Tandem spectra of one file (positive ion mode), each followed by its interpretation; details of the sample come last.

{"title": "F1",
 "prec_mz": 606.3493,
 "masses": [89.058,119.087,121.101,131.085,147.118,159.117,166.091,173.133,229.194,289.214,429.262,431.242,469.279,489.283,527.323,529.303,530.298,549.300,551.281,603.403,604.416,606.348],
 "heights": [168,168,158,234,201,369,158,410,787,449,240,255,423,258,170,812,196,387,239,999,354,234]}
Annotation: Ion formula probably C29H52NO12+. A better scan would help confirm this. Retention time: 6.0 min.

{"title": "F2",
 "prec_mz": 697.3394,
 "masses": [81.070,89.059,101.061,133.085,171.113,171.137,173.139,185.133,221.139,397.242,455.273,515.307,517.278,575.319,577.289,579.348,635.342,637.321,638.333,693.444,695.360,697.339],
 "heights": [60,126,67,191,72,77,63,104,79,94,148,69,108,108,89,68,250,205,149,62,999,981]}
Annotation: Ion formula probably C33H54NaO14+. A better scan would help confirm this. Retention time: 6.0 min.

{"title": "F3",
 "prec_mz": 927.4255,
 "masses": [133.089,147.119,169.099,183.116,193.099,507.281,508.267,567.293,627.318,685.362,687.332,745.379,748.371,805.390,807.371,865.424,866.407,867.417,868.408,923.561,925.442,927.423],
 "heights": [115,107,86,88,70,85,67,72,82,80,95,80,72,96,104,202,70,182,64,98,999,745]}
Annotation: Ion formula probably C43H68NaO20+. A better scan would help confirm this. Retention time: 6.0 min.

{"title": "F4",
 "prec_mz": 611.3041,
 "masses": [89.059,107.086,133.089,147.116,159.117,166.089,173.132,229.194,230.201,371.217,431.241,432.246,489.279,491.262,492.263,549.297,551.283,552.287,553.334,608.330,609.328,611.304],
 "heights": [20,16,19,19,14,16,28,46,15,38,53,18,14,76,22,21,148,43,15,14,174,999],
 "ann": ["C4H9O2+","C8H11+","","C11H15+","C12H15+","","C13H17+","C17H25+","","C21H32NaO4+","C23H36NaO6+","","C26H42NaO7+","","","","","","","","","precursor"]}
Annotation: Ion formula probably C29H48NaO12+. A better scan would help confirm this. Confidence 0.80. Retention time: 6.0 min.

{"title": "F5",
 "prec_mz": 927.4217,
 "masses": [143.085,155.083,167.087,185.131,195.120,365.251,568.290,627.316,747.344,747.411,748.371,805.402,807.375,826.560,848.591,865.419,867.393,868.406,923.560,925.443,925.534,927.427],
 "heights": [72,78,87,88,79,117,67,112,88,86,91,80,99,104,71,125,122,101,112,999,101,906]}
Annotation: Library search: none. No confident formula. Low-mass fragments fit 143.085 C11H11+. Retention time: 6.0 min.

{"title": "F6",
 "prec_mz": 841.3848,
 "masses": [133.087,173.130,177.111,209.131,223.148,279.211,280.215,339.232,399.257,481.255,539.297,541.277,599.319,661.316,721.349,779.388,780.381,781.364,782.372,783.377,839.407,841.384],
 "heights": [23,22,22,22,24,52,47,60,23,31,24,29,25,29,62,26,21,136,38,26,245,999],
 "ann": ["","","","C16H17+","C17H19+","C21H27+","","C23H31O2+","C18H39O9+","C27H38NaO6+","C30H44NaO7+","C29H42NaO8+","C32H48NaO9+","C33H50NaO12+","","","","","","","","precursor"]}
Annotation: Ion formula probably C39H62NaO18+. This ion alone may not settle the call. Confidence 0.79. Retention time: 6.0 min.

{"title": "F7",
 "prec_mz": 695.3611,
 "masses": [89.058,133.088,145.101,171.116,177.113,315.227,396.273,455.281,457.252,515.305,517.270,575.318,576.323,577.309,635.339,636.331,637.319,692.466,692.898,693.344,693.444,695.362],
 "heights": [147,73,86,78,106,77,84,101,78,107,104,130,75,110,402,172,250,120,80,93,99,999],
 "ann": ["","","C11H13+","C13H15+","","C19H32NaO2+","","","","C23H47O12+","","","C30H49NaO9+•","","C32H52NaO11+ loss of C2H4O2","","","","","","","precursor"]}
Annotation: Ion formula probably C34H56NaO13+. A better scan would help confirm this. Confidence 0.79. Retention time: 6.0 min.

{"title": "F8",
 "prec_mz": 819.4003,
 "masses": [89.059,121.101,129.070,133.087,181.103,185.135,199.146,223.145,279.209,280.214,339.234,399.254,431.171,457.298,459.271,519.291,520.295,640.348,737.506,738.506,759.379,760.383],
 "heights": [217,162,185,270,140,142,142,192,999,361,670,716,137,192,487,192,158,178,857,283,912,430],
 "ann": ["C4H9O2+","C9H13+","C10H9+","","","","","","C21H27+","","","C25H35O4+","C23H27O8+","C21H45O10+","C27H39O6+","C29H43O8+","","C33H52O12+•","","","C37H59O16+ loss of C2H4O2",""]}
Annotation: Ion formula probably C39H63O18+. A better scan would help confirm this. Confidence 0.76. Retention time: 6.0 min.

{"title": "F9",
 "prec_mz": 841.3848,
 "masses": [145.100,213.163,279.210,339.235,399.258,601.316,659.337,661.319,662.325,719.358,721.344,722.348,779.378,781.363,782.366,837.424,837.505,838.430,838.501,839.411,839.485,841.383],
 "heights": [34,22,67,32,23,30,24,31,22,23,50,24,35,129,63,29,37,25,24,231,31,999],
 "ann": ["C11H13+","C16H21+","C21H27+","","C18H39O9+","C28H50NaO12+","","C33H50NaO12+","","C36H56NaO13+","C37H53O14+","","C38H60NaO15+ loss of CH2O3","","","","","","","","","precursor"]}
Annotation: Ion formula probably C39H62NaO18+. This ion alone may not settle the call. Confidence 0.78. Retention time: 6.0 min.

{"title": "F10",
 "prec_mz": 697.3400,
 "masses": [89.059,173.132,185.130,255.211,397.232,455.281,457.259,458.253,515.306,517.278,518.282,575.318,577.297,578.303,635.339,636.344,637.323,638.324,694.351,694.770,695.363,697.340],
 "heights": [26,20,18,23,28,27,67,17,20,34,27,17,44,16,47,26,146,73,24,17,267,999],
 "ann": ["C4H9O2+","C13H17+","","C19H27+","C23H34NaO4+","","","","C23H47O12+","C27H42NaO8+","C27H43NaO8+•","","","","C32H52NaO11+ loss of CH2O3","","C33H49O12+ loss of H5NaO2","","","","","precursor"]}
Annotation: Ion formula probably C33H54NaO14+. A better scan would help confirm this. Confidence 0.76. Retention time: 6.1 min.

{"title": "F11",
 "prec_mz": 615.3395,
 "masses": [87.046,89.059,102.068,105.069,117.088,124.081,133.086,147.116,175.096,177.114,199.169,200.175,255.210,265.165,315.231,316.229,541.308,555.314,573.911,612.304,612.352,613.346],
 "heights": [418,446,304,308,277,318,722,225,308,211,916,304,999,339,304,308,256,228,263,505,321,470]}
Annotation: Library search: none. No confident formula. Low-mass fragments fit 147.116 C11H15+, 105.069 C8H9+, 89.059 C4H9O2+. Retention time: 6.1 min.

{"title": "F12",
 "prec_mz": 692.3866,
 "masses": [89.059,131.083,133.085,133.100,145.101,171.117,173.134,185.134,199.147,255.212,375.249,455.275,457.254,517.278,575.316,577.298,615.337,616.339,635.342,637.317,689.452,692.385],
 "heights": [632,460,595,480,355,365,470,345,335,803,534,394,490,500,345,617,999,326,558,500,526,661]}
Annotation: Ion formula probably C33H58NO14+. A better scan would help confirm this. Retention time: 6.1 min.

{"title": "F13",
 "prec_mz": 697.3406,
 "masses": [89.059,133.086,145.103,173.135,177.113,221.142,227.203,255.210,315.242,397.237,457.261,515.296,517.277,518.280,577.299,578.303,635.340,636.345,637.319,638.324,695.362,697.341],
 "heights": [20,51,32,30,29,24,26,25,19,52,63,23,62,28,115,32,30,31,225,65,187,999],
 "ann": ["C4H9O2+","","","","","","","C19H27+","","C23H34NaO4+","C20H41O11+","","C27H42NaO8+","","","","C32H52NaO11+ loss of CH2O3","C32H53NaO11+•","C31H50NaO12+ loss of C2H4O2","","","precursor"]}
Annotation: Ion formula probably C33H54NaO14+. A better scan would help confirm this. Confidence 0.76. Retention time: 6.1 min.

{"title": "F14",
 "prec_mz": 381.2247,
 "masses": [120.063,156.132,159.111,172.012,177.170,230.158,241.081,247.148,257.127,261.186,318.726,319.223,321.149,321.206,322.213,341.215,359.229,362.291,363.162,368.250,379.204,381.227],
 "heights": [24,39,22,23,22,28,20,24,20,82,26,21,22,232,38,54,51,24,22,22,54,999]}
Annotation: Ion formula probably C19H34NaO6+. A better scan would help confirm this. Retention time: 6.1 min.

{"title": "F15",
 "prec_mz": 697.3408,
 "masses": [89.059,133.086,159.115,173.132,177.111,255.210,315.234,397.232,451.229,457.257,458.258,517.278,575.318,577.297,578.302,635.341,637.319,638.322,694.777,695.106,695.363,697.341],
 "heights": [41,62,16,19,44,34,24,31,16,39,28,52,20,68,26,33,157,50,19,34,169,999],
 "ann": ["C4H9O2+","","","C13H17+","","C19H27+","","C23H34NaO4+","C22H36NaO8+","C25H38NaO6+","","C27H42NaO8+","","","","C32H52NaO11+ loss of CH2O3","C31H50NaO12+ loss of C2H4O2","","","","","precursor"]}
Annotation: Ion formula probably C33H54NaO14+. A better scan would help confirm this. Confidence 0.76. Retention time: 6.1 min.

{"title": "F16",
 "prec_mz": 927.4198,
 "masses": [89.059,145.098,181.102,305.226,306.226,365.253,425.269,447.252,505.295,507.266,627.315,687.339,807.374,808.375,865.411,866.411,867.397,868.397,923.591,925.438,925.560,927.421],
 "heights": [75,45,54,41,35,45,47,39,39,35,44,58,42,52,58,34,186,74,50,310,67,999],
 "ann": ["C4H9O2+","","C14H13+","C23H29+","","C18H37O7+","C27H37O4+","","","","","","","C37H60O19+•","","","C41H64NaO18+ loss of C2H4O2","","","","","precursor"]}
Annotation: Ion formula probably C43H68NaO20+. A better scan would help confirm this. Confidence 0.75. Retention time: 6.1 min.

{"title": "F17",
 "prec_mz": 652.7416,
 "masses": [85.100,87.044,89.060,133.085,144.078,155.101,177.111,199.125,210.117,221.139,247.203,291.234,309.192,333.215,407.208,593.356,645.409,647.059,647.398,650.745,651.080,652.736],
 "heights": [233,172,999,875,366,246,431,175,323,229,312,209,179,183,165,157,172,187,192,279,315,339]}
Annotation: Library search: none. No confident formula. Low-mass fragments fit 89.060 C4H9O2+, 87.044 C4H7O2+, 85.100 C6H13+. Retention time: 6.1 min.

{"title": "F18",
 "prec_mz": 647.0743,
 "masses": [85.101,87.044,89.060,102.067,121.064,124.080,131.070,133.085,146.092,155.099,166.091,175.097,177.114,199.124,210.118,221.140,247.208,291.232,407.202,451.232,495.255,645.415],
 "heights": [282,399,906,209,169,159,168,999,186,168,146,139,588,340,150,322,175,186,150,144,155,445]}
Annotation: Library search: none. No confident formula. Low-mass fragments fit 146.092 C5H12N3O2+, 131.070 C6H11O3+, 89.060 C4H9O2+, 87.044 C4H7O2+, 85.101 C6H13+. Retention time: 6.1 min.

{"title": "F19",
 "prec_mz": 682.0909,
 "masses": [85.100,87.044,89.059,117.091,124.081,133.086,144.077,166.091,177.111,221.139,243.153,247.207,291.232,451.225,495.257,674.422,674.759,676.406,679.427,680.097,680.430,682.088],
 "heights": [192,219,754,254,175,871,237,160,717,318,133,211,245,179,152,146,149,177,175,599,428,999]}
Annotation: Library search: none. No confident formula. Low-mass fragments fit 117.091 C6H13O2+, 89.059 C4H9O2+, 87.044 C4H7O2+, 85.100 C6H13+. Retention time: 6.1 min.

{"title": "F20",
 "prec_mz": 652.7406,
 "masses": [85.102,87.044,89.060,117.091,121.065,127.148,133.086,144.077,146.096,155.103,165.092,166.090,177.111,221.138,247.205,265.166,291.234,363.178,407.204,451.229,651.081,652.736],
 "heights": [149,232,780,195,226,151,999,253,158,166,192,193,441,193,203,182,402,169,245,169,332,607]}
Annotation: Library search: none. No confident formula. Low-mass fragments fit 146.096 C10H12N+, 127.148 C9H19+, 89.060 C4H9O2+, 87.044 C4H7O2+, 85.102 C6H13+. Retention time: 6.1 min.

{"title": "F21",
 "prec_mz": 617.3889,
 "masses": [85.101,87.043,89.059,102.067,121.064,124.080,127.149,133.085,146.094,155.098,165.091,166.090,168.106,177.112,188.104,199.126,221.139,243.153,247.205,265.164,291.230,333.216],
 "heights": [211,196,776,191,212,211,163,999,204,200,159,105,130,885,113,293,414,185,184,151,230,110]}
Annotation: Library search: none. No confident formula. Low-mass fragments fit 127.149 C9H19+, 89.059 C4H9O2+, 87.043 C4H7O2+, 85.101 C6H13+. Retention time: 6.1 min.

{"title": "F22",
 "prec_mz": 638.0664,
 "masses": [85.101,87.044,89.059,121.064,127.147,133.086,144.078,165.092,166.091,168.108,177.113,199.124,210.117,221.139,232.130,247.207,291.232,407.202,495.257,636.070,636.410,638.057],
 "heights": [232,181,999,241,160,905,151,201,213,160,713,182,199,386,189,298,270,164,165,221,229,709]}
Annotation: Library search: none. No confident formula. Low-mass fragments fit 127.147 C9H19+, 89.059 C4H9O2+, 87.044 C4H7O2+, 85.101 C6H13+. Retention time: 6.1 min.

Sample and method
Organism: Homo sapiens
Acquired on: maXis impact HD
Sample: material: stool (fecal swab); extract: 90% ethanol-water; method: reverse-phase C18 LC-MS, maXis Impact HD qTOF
Project: American Gut Phase 1 - Metabolomics
Repository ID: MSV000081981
